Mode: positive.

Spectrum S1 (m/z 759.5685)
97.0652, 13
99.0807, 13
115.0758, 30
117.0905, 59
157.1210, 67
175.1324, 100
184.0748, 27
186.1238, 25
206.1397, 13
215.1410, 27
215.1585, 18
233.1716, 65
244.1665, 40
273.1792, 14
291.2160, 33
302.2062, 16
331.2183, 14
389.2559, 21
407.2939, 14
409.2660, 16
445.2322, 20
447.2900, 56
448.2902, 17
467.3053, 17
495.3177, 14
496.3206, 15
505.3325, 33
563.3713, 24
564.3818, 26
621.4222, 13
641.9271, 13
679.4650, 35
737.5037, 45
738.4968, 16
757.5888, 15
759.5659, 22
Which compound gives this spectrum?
Ion formula probably C42H81NO8P+. What was isolated is the M+1 isotope of that ion. Observed at 13.1 min.

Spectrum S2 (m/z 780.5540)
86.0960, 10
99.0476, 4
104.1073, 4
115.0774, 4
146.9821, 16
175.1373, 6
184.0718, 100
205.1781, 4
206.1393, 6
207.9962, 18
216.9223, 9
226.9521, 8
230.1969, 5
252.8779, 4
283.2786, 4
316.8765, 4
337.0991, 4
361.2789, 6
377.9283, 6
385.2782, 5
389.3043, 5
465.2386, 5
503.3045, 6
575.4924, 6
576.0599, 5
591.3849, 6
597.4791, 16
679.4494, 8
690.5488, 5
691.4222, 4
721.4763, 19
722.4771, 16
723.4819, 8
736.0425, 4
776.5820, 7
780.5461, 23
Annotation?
Ion C44H79NO8P+, likely [M+H]+ of C44H78NO8P; structure open. Class: Glycerophospholipids. (p = 0.77). Observed at 13.2 min.
Peak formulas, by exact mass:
86.0960 C5H12N+
104.1073 C5H14NO+
184.0718 C5H15NO4P+
205.1781 C11H25O3+
389.3043 C25H41O3+
465.2386 C25H38O6P+
721.4763 C41H70O8P+ (loss of C3H9N)
722.4771 C40H69NO8P+ (loss of C4H10)
780.5461 precursor

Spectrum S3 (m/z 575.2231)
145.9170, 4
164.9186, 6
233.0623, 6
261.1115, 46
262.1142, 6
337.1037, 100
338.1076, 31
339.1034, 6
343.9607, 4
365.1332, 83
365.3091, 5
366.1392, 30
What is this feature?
Ion C31H36NaO9+, likely [M+Na]+ of C31H36O9; structure open. (p = 0.78). Observed at 13.3 min.
Peak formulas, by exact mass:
233.0623 C7H14NaO7+
261.1115 C15H17O4+
337.1037 C18H18NaO5+
339.1034 C14H20NaO8+
365.1332 C20H22NaO5+

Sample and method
Source: Homo sapiens
Acquired on: maXis
Study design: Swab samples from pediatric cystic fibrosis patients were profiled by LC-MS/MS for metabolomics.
Method: maXis LC-MS/MS
Clinical group: pediatric cystic fibrosis
Project: Pediatric CF samples
Keywords: Cystic fibrosis, pediatric
Repository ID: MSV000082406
